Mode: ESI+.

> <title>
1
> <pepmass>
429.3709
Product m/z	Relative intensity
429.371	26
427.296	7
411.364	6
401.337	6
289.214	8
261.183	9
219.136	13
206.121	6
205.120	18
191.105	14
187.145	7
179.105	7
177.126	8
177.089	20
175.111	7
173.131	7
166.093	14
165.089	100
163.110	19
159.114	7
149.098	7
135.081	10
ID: Ion formula C29H49O2+; adduct and structure open. A better scan would help confirm this. Elutes at 9.3 min.

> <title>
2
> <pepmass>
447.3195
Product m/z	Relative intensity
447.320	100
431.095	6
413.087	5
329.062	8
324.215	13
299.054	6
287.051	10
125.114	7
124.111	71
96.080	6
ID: Tentatively Tropigline, CC=C(C)C(=O)OC1CC2CCC(C1)N2C or a related isomer (C13H21NO2, [2M+H]+). Another ion of the same compound would help confirm this. Elutes at 2.9 min.
Assigned peaks: 96.080: C6H10N+; 324.215: C18H30NO4+ (loss of C8H13N); 447.320: precursor

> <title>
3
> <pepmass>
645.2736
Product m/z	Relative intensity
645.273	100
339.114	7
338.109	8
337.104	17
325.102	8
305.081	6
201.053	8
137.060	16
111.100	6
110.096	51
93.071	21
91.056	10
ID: Small ions: 110.096 C7H12N+, 93.071 C7H9+. Formula: undetermined. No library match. Elutes at 3.0 min.

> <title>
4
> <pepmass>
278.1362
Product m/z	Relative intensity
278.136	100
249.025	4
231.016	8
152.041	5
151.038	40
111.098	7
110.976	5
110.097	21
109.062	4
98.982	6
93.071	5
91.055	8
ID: Small ions: 110.097 C7H12N+, 93.071 C7H9+, 91.055 C7H7+. Often a marker: 91.055 (benzyl or tropylium); isomers are possible. Formula: undetermined. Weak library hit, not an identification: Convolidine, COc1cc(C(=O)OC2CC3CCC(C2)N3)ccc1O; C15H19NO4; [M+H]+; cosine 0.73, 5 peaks. Elutes at 2.4 min.

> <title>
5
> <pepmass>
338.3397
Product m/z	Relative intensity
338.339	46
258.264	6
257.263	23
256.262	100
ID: Ion formula probably C22H44NO+. Elutes at 8.4 min.
Assigned peaks: 256.262: C16H34NO+ (loss of C6H10); 338.339: precursor
Candidates for C22H43NO [M+H]+, with the chance of each: 12% N-cyclohexylhexadecanamide, CCCCCCCCCCCCCCCC(=O)NC1CCCCC1; 88% something else

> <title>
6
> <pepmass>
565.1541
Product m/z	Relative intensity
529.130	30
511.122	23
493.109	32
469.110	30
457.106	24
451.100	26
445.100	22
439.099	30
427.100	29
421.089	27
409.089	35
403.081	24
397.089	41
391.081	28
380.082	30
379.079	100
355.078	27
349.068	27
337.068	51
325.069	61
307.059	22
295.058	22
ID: Ion formula C26H29O14+; adduct and structure open. Class: Flavonoids. Elutes at 2.7 min.
Assigned peaks: 295.058: C17H11O5+; 307.059: C18H11O5+; 325.069: C18H13O6+; 337.068: C19H13O6+; 355.078: C19H15O7+; 397.089: C21H17O8+ (loss of C5H12O6); 403.081: C23H15O7+ (loss of C3H14O7); 421.089: C23H17O8+ (loss of C3H12O6); 427.100: C22H19O9+ (loss of C4H10O5); 439.099: C23H19O9+ (loss of C3H10O5); 445.100: C18H21O13+ (loss of C8H8O); 451.100: C24H19O9+ (loss of C2H10O5); 469.110: C24H21O10+ (loss of C2H8O4); 493.109: C26H21O10+ (loss of H8O4); 511.122: C26H23O11+ (loss of 3 H2O); 529.130: C26H25O12+ (loss of 2 H2O)

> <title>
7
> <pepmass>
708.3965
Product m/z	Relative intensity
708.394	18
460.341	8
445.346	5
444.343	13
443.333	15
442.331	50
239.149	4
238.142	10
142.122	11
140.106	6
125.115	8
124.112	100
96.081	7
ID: Ion formula probably C37H58NO12+. Elutes at 3.9 min.
Assigned peaks: 96.081: C6H10N+; 140.106: C8H14NO+; 142.122: C8H16NO+; 239.149: C10H23O6+; 442.331: C28H44NO3+; 460.341: C28H46NO4+; 708.394: precursor

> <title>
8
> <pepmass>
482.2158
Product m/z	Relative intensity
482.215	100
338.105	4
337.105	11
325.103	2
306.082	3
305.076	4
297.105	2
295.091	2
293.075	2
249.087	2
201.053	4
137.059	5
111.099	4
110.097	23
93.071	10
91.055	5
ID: Small ions: 110.097 C7H12N+, 93.071 C7H9+, 91.055 C7H7+. Often a marker: 91.055 (benzyl or tropylium); isomers are possible. Formula: undetermined. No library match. Elutes at 3.3 min.

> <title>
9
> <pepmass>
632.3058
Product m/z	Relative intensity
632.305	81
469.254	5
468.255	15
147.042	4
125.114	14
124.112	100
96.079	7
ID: Ranked ion formulas (unconfirmed): C31H47NNaO11+ (score 0.09, explains 85%). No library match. Elutes at 3.5 min.

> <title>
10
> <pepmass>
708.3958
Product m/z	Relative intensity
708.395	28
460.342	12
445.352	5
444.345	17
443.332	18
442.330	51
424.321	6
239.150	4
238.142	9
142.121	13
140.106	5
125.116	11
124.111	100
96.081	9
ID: Ion formula probably C37H58NO12+. Elutes at 3.9 min.
Assigned peaks: 96.081: C6H10N+; 140.106: C8H14NO+; 239.150: C10H23O6+; 424.321: C28H42NO2+; 442.330: C28H44NO3+; 444.345: C28H46NO3+; 445.352: C25H49O6+; 460.342: C28H46NO4+; 708.395: precursor

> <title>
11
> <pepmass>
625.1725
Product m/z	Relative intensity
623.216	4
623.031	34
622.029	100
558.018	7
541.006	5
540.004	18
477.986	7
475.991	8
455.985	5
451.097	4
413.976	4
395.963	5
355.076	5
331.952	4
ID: Ion formula C28H33O16+; adduct and structure open. Much of the strong signal is not assigned to this ion. Elutes at 2.5 min.

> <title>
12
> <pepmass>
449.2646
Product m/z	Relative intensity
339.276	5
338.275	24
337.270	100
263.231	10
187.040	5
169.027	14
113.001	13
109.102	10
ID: Ion formula C22H42O7P+; adduct and structure open. A better scan would help confirm this. Much of the strong signal is not assigned to this ion. Elutes at 6.1 min.

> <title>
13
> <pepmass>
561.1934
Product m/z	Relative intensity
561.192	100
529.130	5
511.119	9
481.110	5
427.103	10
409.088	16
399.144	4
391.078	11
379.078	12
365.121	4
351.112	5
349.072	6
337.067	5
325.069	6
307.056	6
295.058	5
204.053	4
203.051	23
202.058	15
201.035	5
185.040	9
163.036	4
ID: Tentatively COc1cc(C(OC2OC(CO)C(O)C(O)C2O)C(CO)Oc2ccc(C=CCO)cc2OC)ccc1O or a related isomer (C26H34O12, [M+Na]+). Elutes at 2.5 min.
Assigned peaks: 163.036: C7H8NaO3+; 185.040: C6H10NaO5+; 203.051: C6H12NaO6+; 325.069: C16H14NaO6+; 337.067: C17H14NaO6+; 349.072: C11H18NaO11+; 427.103: C20H20NaO9+ (loss of C6H14O3); 561.192: precursor

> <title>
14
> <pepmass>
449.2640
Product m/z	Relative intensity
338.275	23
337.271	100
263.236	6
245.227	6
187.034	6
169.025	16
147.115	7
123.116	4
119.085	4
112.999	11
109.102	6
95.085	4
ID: Tentatively CCCCCC=CCC=CCCCCCCCC(=O)OCC(O)COP(=O)(O)OC or a related isomer (C22H41O7P, [M+H]+). Class: Glycerophospholipids. Elutes at 6.2 min.
Assigned peaks: 95.085: C7H11+; 109.102: C8H13+; 112.999: CH6O4P+; 119.085: C9H11+; 123.116: C9H15+; 169.025: C4H10O5P+; 245.227: C18H29+; 263.236: C18H31O+ (loss of C4H11O6P); 337.271: C21H37O3+ (loss of CH5O4P)
Candidates for C22H41O7P [M+H]+, with the chance of each: 60% CCCCCC=CCC=CCCCCCCCC(=O)OCC(O)COP(=O)(O)OC; 4% CCCCCC=CCC=CCCCCCCCC(=O)OC(CO)COP(=O)(O)OC (in silico); 36% something else

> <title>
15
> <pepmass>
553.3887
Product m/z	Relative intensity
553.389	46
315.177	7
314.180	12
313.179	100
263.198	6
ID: Ion C30H58NaO5S+, likely [M+Na]+ of C30H58O5S; structure open. Elutes at 9.3 min.
Assigned peaks: 263.198: C15H28NaO2+; 313.179: C15H30NaO3S+; 553.389: precursor
Candidates for C30H58O5S [M+Na]+, with the chance of each: 37% Didodecyl 3,3'-sulphinylbispropionate, CCCCCCCCCCCCOC(=O)CC[S+]([O-])CCC(=O)OCCCCCCCCCCCC; 63% something else

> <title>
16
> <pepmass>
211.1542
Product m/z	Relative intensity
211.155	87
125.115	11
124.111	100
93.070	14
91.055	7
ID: Ion formula probably C10H19N4O+. A better scan would help confirm this. Elutes at 2.6 min.
Assigned peaks: 91.055: C7H7+ (loss of C3H12N4O); 93.070: C7H9+ (loss of C3H10N4O); 211.155: precursor

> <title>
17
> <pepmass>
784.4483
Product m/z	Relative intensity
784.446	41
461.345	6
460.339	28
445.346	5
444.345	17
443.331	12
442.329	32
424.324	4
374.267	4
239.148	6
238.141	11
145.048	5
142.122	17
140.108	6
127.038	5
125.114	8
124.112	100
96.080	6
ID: Neutral losses: C12H20O10 to 460.339. Small ions: 140.108 C8H14NO+, 96.080 C6H10N+. Formula: undetermined. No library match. Elutes at 3.5 min.

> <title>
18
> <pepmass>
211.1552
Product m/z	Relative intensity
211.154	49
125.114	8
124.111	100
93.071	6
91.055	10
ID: Ion formula probably C10H19N4O+. Elutes at 2.6 min.
Assigned peaks: 91.055: C7H7+ (loss of C3H12N4O); 93.071: C7H9+ (loss of C3H10N4O); 211.154: precursor

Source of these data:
Sample origin: Capsicum annuum
Acquired on: maXis
Study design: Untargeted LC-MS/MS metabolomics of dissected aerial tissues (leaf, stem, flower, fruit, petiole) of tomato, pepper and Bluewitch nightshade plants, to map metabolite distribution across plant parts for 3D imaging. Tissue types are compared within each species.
Sample metadata: method: maXis QTOF, C18, positive mode; material: stem
Title: 3D Nightshade MaXis
Tags: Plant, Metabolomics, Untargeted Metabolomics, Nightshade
